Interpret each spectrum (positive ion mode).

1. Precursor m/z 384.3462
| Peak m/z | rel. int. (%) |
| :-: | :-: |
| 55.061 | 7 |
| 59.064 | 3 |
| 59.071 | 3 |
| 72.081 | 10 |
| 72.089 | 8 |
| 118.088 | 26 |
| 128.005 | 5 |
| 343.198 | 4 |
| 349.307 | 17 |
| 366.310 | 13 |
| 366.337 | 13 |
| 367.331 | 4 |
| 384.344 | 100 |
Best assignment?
Mass differences fit H2O to 366.337. By mass alone: 72.081 C4H10N+. Retention time: 137 s.

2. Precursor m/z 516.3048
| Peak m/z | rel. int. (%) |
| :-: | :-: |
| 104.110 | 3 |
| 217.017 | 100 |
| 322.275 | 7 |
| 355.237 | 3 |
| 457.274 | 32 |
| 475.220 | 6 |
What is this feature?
Tentatively the lipid LPC 16:1 (C24H48NO7P, [M+Na]+). (p = 0.66). Retention time: 137 s.
Annotated peaks: 457.274: C24H42O6P+ loss of H6NNaO | 322.275: C20H36NO2+

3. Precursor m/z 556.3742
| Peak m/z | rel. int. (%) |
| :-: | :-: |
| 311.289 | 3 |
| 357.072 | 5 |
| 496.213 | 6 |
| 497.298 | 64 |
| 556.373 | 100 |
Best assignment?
Tentative composition C28H56NNaO6P+. Another ion of the same compound would help confirm this. Retention time: 138 s.

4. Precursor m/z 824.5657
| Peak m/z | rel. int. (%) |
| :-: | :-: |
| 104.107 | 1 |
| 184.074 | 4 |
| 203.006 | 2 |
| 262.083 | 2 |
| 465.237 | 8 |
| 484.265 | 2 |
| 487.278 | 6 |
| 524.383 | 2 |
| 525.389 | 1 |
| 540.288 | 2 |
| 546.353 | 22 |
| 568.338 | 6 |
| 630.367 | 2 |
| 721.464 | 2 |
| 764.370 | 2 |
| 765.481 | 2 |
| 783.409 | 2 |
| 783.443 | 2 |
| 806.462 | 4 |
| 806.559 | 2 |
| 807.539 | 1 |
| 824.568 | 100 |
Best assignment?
Mass differences fit H2O to 806.559. By mass alone: 104.107 C5H14NO+. Retention time: 138 s.

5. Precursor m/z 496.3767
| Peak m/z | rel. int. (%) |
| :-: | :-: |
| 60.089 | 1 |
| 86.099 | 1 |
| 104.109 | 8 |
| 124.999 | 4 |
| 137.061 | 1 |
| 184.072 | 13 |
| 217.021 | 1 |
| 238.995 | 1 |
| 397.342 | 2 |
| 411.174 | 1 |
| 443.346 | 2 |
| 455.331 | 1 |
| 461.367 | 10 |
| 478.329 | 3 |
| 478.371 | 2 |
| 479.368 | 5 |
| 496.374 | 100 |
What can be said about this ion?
Ion formula C25H55NO6P+; adduct and structure open. Retention time: 139 s.

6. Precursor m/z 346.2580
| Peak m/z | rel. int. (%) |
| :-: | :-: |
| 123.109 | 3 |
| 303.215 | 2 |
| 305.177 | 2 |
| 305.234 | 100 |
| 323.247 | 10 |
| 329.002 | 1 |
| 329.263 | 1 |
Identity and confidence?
Formula candidates: C18H36NO5+, score 0.35. Retention time: 147 s.

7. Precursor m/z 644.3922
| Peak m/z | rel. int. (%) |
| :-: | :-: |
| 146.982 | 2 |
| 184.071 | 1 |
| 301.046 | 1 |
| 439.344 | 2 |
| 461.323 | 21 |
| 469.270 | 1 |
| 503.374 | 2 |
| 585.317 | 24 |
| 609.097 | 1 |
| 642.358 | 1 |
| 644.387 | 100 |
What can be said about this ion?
Tentatively the lipid PC 23:1;O (C31H60NO9P, [M+Na]+). (p = 0.54). Retention time: 151 s.
Annotated peaks: 644.387: C31H60NNaO9P+ (precursor) | 585.317: C28H51NaO9P+ loss of C3H9N | 461.323: C26H46NaO5+ | 439.344: C26H47O5+ | 146.982: C2H5NaO4P+

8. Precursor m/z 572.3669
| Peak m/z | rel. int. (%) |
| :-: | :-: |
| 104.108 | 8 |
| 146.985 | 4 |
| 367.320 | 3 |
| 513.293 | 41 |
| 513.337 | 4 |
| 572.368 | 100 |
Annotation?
Tentative composition C28H56NNaO7P+. Another ion of the same compound would help confirm this. Retention time: 153 s.

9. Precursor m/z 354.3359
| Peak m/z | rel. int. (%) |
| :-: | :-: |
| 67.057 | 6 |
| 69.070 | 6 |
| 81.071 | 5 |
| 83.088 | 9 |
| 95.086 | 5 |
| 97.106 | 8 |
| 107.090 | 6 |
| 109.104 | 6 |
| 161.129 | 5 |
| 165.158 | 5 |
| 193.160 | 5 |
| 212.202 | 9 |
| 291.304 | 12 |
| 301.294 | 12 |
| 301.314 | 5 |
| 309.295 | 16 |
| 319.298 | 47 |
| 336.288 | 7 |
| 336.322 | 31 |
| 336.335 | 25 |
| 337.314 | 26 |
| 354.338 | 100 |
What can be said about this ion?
Ion formula C22H44NO2+; adduct and structure open. A better scan would help confirm this. Retention time: 159 s.

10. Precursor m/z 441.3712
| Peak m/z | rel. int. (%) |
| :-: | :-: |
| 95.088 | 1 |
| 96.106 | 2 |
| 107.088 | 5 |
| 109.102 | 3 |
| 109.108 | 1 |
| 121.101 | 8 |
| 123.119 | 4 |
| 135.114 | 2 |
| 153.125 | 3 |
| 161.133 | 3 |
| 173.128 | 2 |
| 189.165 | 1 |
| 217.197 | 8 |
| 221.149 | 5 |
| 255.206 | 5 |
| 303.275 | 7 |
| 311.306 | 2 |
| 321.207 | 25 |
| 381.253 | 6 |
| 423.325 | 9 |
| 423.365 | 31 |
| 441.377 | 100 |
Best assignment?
By mass alone: 161.133 C12H17+, 121.101 C9H13+, 109.102 C8H13+. Retention time: 167 s.

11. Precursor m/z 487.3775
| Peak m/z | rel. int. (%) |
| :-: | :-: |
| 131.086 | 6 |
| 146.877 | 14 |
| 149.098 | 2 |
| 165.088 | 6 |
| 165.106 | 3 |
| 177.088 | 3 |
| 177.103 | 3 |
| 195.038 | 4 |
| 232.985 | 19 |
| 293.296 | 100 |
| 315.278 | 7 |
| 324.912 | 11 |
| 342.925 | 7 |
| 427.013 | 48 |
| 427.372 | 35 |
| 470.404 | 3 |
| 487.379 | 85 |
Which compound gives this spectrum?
Tentative composition C31H51O4+. Another ion of the same compound would help confirm this. Some main peaks are unassigned, so the spectrum may be mixed. Retention time: 168 s.

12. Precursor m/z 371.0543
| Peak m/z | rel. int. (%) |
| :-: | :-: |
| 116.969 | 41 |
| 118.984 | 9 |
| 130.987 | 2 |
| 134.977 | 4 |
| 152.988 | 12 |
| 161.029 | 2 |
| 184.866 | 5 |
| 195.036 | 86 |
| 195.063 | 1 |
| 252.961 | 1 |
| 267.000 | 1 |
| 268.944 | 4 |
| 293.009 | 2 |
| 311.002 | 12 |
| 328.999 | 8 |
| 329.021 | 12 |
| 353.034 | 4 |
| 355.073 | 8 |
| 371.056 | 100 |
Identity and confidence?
Likely metal adduct ion. (p = 0.78). Retention time: 169 s.

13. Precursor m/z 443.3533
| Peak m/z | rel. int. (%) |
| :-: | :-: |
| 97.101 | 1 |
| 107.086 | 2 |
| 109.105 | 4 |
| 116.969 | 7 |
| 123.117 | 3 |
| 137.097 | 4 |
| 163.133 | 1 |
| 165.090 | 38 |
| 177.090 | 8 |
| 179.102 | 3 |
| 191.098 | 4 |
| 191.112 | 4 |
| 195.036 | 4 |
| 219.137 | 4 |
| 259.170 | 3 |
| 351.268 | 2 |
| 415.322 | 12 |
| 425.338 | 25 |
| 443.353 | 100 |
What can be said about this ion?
Tentative composition C29H47O3+. A better scan would help confirm this. Retention time: 169 s.

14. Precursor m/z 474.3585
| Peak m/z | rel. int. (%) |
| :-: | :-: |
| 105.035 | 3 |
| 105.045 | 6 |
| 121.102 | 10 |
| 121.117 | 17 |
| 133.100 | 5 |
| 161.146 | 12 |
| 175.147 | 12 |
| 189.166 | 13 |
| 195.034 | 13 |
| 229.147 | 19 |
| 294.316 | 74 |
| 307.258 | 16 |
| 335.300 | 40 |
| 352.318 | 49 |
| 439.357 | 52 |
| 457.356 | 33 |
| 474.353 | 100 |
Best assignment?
By mass alone: 121.102 C9H13+, 105.045 C6H5N2+. Retention time: 170 s.

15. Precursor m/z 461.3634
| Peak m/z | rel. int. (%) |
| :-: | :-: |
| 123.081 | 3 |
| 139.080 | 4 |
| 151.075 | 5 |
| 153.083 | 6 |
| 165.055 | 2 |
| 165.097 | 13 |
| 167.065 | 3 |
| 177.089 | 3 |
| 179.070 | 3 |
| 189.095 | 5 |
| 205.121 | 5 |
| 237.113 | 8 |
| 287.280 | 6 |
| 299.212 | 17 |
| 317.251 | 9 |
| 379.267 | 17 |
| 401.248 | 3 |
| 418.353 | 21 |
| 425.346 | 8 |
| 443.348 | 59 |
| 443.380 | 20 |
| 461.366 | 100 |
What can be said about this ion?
Ion formula C29H49O4+; adduct and structure open. A better scan would help confirm this. Retention time: 172 s.

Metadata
Organism or sample type: Rattus norvegicus
Study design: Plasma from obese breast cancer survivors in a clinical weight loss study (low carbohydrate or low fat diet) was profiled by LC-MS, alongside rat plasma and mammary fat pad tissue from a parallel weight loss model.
Method: QTOF positive mode
Material: mammary gland fat pad
Data set: Metabolomics Workbench ST000661 - GNPS - CHOICE clinical weight loss study
